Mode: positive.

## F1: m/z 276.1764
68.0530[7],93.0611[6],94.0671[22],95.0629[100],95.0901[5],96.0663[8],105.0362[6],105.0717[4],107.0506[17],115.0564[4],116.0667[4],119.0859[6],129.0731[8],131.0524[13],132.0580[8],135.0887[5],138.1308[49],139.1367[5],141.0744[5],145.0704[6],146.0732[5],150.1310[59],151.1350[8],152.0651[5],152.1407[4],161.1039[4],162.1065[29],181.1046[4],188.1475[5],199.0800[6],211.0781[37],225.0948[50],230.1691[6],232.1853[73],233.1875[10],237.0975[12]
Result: Neutral losses: CO2 to 232.1853. By mass alone: 94.0671 C6H8N+. Observed at 227 s.

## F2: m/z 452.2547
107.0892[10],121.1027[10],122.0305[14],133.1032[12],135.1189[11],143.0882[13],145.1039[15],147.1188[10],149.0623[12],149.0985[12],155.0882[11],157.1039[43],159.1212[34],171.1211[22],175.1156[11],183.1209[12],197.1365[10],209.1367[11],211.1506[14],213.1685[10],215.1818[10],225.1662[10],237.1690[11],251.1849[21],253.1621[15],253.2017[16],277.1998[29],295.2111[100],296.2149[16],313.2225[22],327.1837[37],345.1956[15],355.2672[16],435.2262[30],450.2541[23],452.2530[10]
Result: Neutral losses: NH3 to 435.2262. By mass alone: 135.1189 C10H15+, 121.1027 C9H13+. Observed at 228 s.

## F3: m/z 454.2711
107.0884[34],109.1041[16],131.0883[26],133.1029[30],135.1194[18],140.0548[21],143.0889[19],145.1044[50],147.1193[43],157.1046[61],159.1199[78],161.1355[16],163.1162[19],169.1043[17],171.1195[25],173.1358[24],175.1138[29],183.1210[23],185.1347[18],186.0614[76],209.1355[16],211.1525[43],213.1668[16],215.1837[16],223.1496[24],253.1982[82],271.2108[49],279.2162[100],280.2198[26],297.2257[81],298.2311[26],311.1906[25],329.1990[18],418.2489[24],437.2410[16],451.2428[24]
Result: Neutral losses: NH3 to 437.2410, 2 H2O to 418.2489. Observed at 234 s.

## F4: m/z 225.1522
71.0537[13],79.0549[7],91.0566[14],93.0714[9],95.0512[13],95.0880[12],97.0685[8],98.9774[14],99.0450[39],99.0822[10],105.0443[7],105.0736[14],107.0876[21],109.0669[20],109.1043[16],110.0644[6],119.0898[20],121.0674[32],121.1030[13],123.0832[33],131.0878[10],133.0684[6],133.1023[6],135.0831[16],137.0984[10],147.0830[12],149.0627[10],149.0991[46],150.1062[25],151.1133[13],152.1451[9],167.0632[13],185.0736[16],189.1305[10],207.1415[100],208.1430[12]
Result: Neutral losses: H2O to 207.1415, 2 H2O to 189.1305. Composition C13H21O3+; not identified further. This scan alone may not settle the call. Much of the strong signal is not assigned to this ion. Observed at 215 s.

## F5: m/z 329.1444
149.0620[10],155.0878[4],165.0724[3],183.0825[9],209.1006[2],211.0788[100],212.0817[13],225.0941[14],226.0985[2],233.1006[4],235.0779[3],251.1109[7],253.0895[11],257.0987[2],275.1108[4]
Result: Ranked ion formulas (unconfirmed): C16H25O5S+ 0.22. Observed at 219 s.

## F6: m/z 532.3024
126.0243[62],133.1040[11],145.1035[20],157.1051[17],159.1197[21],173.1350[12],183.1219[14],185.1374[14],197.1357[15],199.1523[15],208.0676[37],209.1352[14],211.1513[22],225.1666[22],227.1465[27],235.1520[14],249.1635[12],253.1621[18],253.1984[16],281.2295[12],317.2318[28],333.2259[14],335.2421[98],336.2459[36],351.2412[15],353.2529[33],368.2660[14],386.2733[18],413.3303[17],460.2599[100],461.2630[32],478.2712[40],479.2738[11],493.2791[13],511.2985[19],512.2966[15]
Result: Neutral losses: 3 H2O to 478.2712. Assigned ions: 413.3303 C24H45O5+, 199.1523 C12H23S+, 197.1357 C12H21S+, 159.1197 C9H19S+, 157.1051 C9H17S+, 126.0243 C2H8NO3S+. Likely formula C26H45NO8S ([M+H]+, ion C26H46NO8S+). Class: Steroids and steroid derivatives. Observed at 217 s.
Structure candidates for C26H45NO8S [M+H]+, most likely first: CC(CCC(=O)NCCS(=O)(=O)O)C1CCC2(O)C3C(O)CC4CC(O)CC(O)C4(C)C3CCC12C 0.04 | CC(CCC(=O)NCCS(=O)(=O)O)C1CCC2C3C(O)C(O)C4CC(O)CCC4(C)C3CC(O)C12C (in silico) 0.03 | CC(CCC(=O)NCCS(=O)(=O)O)C1CCC2C3C(O)CC4CC(O)CC(O)C4(C)C3CC(O)C12C (in silico) 0.03 | other 0.90

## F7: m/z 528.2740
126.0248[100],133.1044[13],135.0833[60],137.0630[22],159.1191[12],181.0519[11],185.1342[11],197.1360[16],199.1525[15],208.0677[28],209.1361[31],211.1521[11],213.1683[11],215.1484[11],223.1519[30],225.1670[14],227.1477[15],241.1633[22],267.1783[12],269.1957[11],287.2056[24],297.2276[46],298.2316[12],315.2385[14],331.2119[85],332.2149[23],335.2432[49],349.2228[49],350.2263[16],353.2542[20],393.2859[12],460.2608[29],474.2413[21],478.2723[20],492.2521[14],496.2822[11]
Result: Neutral losses: 2 H2O to 492.2521, 3 H2O to 474.2413. Observed at 235 s.

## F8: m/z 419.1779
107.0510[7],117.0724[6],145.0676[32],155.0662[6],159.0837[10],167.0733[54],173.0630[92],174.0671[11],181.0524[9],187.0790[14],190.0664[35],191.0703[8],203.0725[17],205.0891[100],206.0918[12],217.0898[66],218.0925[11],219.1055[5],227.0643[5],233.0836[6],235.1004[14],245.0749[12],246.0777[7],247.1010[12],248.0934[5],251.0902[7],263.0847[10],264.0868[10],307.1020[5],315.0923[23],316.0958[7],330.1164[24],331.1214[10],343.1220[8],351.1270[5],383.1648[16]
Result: Ranked ion formulas (unconfirmed): C20H27N4O4S+ 0.08. Observed at 212 s.

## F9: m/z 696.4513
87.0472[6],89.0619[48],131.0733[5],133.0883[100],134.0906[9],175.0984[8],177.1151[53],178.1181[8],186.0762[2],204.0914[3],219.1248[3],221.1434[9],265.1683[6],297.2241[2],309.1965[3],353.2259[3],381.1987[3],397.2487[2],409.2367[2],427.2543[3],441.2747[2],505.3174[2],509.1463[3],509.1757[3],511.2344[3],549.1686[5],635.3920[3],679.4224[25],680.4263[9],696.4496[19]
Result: Neutral losses: NH3 to 679.4224. By mass alone: 89.0619 C4H9O2+. Often a marker: 89.0619 (polyethylene glycol unit); isomers are possible. Observed at 213 s.

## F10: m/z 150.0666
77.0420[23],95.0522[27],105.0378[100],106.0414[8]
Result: Likely formula C7H7N3O ([M+H]+, ion C7H8N3O+). Much of the strong signal is not assigned to this ion. Observed at 223 s.

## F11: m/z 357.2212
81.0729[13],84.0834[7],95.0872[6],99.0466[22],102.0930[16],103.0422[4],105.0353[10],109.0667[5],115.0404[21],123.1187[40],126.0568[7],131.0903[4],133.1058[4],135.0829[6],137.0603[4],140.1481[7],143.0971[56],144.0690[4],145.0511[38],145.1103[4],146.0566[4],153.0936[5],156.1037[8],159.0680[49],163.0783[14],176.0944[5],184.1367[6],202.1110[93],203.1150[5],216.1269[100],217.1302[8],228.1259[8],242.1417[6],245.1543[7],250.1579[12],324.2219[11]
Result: By mass alone: 123.1187 C9H15+, 95.0872 C7H11+. Observed at 215 s.

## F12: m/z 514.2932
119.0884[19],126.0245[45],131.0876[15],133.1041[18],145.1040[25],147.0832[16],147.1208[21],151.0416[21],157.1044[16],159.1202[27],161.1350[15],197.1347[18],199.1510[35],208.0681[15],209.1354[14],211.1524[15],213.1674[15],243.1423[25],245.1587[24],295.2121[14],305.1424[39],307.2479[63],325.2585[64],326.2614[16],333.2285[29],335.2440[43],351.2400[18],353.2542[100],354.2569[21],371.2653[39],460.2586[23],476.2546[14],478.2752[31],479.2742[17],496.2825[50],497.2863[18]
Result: Neutral losses: H2O to 496.2825, 2 H2O to 478.2752, 3 H2O to 460.2586. Ranked ion formulas (unconfirmed): C25H44N3O6S+ 0.08. Observed at 228 s.

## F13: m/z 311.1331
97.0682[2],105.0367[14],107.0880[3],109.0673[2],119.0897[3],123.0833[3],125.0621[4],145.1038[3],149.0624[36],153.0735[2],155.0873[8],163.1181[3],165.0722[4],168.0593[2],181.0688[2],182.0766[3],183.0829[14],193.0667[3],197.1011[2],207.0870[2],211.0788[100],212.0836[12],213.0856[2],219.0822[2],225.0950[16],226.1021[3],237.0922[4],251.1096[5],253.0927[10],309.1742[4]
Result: Ranked ion formulas (unconfirmed): C16H23O4S+ 0.30. Observed at 218 s.

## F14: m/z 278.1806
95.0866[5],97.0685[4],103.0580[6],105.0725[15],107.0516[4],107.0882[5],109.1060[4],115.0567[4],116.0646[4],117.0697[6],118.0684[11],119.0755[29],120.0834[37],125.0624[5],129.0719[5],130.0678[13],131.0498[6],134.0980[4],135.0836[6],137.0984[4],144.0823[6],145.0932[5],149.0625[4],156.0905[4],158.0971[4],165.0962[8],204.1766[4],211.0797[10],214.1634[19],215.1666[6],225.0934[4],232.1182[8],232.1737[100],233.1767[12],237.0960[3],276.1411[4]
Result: Neutral losses: CH2O2 to 232.1737, CH2O2 + H2O to 214.1634. Ranked ion formulas (unconfirmed): C13H28NO3S+ 0.75. If right, neutral C13H27NO3S, [M+H]+. Under C13H28NO3S+: fragment formulas: 232.1737 C12H26NOS+, 214.1634 C12H24NS+, 120.0834 C5H14NS+. Observed at 235 s.

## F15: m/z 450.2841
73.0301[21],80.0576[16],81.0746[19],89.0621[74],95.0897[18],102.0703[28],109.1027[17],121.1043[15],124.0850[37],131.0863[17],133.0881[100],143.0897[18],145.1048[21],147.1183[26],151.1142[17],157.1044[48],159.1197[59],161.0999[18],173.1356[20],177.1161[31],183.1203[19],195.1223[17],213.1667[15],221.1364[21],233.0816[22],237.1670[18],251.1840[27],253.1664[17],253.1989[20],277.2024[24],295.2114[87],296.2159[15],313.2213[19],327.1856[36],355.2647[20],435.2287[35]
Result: By mass alone: 151.1142 C10H15O+, 109.1027 C8H13+, 73.0301 C3H5O2+. Observed at 229 s.

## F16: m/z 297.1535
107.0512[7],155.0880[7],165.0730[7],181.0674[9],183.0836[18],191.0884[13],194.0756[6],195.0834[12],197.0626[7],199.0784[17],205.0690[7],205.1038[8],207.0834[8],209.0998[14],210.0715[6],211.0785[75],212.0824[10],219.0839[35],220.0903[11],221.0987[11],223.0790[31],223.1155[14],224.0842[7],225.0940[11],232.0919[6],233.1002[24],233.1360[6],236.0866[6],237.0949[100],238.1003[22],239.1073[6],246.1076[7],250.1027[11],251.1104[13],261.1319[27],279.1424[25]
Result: Likely metal adduct ion. Observed at 218 s.

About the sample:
Sample origin: Homo sapiens
MS platform: maXis
Preparation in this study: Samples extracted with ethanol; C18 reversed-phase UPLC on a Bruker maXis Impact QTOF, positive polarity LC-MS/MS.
Method: C18 RP-UPLC maXis Impact positive mode
Clinical group: healthy late preterm infant
Material: feces
